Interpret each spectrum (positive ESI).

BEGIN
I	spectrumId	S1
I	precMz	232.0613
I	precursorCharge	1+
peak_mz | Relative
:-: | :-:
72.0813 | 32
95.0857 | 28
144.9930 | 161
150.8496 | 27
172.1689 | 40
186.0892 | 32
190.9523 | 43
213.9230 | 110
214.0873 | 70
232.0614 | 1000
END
Not annotated. Elutes at 6.3 min.

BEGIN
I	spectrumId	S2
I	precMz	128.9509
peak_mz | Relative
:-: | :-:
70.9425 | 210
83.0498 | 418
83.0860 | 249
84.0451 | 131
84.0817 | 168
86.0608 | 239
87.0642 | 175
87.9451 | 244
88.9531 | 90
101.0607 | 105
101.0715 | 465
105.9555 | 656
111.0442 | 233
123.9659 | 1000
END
Unknown. Elutes at 6.4 min.

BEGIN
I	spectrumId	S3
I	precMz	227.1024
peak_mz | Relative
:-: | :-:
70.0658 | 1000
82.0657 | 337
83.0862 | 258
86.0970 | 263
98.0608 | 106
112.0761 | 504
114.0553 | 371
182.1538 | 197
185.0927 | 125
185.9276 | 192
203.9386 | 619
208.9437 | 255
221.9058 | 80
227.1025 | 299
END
Best ion formula, uncertain: C10H15N2O4+. Estimated probability 0.77. Elutes at 6.3 min.
Peaks: 70.0658 C4H8N+ (C6H7NO4 lost); 82.0657 C5H8N+ (C5H7NO4 lost); 83.0862 C6H11+ (C4H4N2O4 lost); 86.0970 C5H12N+ (C5H3NO4 lost); 98.0608 C5H8NO+ (C5H7NO3 lost); 112.0761 C6H10NO+ (C4H5NO3 lost); 114.0553 C5H8NO2+ (C5H7NO2 lost); 185.0927 C8H13N2O3+ (C2H2O lost); 227.1025 precursor

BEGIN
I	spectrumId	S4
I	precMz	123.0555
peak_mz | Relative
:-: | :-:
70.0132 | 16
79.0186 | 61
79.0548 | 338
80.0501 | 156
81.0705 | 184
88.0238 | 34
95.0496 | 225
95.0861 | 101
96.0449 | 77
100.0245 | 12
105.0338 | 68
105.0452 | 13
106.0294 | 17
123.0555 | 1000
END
Ion formula C6H7N2O+; adduct and structure open. Elutes at 6.2 min.

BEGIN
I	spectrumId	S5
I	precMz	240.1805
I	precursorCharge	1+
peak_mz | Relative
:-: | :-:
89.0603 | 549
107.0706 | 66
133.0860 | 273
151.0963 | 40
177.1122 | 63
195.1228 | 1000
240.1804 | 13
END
[M+NH4]+ of C10H22O5, probably 3,6,9,12-Tetraoxatetradecan-1-ol, CCOCCOCCOCCOCCO. Estimated probability 0.73. Elutes at 6.4 min.
Peaks: 89.0603 C4H9O2+ (C6H17NO3 lost); 107.0706 C4H11O3+ (C6H15NO2 lost); 177.1122 C8H17O4+ (C2H9NO lost); 195.1228 C8H19O5+ (C2H7N lost); 240.1804 precursor
Possible structures for C10H22O5 [M+NH4]+ (probability): 3,6,9,12-Tetraoxatetradecan-1-ol, CCOCCOCCOCCOCCO, p=0.73; other, p=0.27

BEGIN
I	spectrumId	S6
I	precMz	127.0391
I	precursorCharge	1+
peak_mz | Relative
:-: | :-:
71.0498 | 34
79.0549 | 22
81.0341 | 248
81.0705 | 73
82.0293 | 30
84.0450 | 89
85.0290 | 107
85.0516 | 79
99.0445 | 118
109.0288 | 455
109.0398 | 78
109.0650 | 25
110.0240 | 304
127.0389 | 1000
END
Ion formula C6H7O3+; adduct and structure open. A better scan would help confirm this. Estimated probability 0.94. Elutes at 6.3 min.
Peaks: 71.0498 C4H7O+ (C2O2 lost); 81.0341 C5H5O+ (CH2O2 lost); 85.0290 C4H5O2+ (C2H2O lost); 99.0445 C5H7O2+ (CO lost); 109.0288 C6H5O2+ (H2O lost); 127.0389 precursor

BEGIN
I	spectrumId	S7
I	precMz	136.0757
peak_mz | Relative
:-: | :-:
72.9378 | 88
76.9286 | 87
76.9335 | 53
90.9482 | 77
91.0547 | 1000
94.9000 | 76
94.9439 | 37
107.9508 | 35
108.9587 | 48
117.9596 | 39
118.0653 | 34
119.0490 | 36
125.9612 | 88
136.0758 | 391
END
Ion formula C8H10NO+; adduct and structure open. A better scan would help confirm this. Estimated probability 0.98. Elutes at 6.2 min.
Peaks: 91.0547 C7H7+ (CH3NO lost); 136.0758 precursor

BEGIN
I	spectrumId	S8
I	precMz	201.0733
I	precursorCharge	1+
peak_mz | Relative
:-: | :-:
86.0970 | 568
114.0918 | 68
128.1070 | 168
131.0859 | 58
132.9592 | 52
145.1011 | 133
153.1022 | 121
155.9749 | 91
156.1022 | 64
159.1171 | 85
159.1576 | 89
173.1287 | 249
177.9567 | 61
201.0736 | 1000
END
No confident match or formula. Elutes at 6.3 min.

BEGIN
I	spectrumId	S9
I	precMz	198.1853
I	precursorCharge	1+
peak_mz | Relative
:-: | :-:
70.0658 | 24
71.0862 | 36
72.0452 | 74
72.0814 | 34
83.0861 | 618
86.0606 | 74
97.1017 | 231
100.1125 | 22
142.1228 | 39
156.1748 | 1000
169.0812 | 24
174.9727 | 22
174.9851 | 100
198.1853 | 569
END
Ion C12H24NO+, likely [M+H]+ of C12H23NO; structure open. Estimated probability 0.86. Elutes at 6.3 min.
Peaks: 72.0452 C3H6NO+ (C9H18 lost); 83.0861 C6H11+ (C6H13NO lost); 86.0606 C4H8NO+ (C8H16 lost); 97.1017 C7H13+ (C5H11NO lost); 156.1748 C10H22N+ (C2H2O lost); 198.1853 precursor

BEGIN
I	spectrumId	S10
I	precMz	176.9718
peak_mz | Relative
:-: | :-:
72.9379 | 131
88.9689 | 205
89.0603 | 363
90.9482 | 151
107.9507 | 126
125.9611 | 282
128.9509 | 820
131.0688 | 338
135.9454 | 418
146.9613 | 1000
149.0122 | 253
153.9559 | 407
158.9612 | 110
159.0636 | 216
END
Reads as iron adduct ion (FeC4H6N2ONa+). Estimated probability 0.93. Elutes at 6.3 min.

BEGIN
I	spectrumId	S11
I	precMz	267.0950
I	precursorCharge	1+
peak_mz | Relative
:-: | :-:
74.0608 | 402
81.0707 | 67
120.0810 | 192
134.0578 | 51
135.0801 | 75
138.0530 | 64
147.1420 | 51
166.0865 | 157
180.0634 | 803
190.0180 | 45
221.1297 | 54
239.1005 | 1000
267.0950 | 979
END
Ion C10H16N2NaO5+, likely [M+Na]+ of C10H16N2O5; structure open. Another ion of the same compound would help confirm this. Estimated probability 0.86. Elutes at 6.4 min.
Peaks: 74.0608 C3H8NO+ (C7H8NNaO4 lost); 81.0707 C6H9+ (C4H7N2NaO5 lost); 120.0810 C8H10N+ (C2H6NNaO5 lost); 134.0578 C6H9NNaO+ (C4H7NO4 lost); 135.0801 C9H11O+ (CH5N2NaO4 lost); 138.0530 C5H9NNaO2+ (C5H7NO3 lost); 166.0865 C9H12NO2+ (CH4NNaO3 lost); 180.0634 C7H11NNaO3+ (C3H5NO2 lost); 239.1005 C9H16N2NaO4+ (CO lost); 267.0950 precursor

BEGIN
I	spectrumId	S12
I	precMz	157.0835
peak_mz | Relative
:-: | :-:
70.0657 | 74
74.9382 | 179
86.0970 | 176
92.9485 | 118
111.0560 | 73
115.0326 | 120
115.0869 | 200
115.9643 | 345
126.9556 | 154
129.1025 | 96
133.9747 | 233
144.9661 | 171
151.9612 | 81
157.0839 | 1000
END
By mass alone: 115.0869 C5H11N2O+, 111.0560 C5H7N2O+. Elutes at 6.4 min.

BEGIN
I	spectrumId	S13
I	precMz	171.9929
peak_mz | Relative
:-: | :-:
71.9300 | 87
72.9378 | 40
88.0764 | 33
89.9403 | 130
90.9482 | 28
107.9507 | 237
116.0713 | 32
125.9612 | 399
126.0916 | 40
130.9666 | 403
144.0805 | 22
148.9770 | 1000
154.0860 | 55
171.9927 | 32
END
Likely inorganic or metal-containing ion. Estimated probability 0.80. Elutes at 6.2 min.

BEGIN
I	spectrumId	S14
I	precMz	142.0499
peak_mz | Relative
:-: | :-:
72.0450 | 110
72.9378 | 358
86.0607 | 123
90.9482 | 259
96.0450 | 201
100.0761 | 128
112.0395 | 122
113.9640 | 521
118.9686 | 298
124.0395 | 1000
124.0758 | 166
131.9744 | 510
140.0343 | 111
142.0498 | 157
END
Ion C6H8NO3+, likely [M+H]+ of C6H7NO3; structure open. Elutes at 6.4 min.

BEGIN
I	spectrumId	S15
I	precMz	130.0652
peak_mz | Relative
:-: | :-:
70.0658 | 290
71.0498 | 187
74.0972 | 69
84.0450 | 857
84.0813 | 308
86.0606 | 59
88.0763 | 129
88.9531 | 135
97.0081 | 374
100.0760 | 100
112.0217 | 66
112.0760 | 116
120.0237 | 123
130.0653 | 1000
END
Best ion formula, uncertain: C9H8N+. Possibly formed in the source. Elutes at 6.2 min.

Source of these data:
Instrument: Q Exactive
Study design: Streptomyces scabiei 87.22 was grown on three media (modified MYM, YMS and OBA) and extracted with ethyl acetate. Medium-only controls were run alongside cultures to separate strain metabolites from medium background.
Run type: medium control
Medium: OBA agar
Extract: ethyl acetate
Dataset: Streptomyces scabiei 87.22 MYMm/YMSm/OBA positive and negative ionization mode
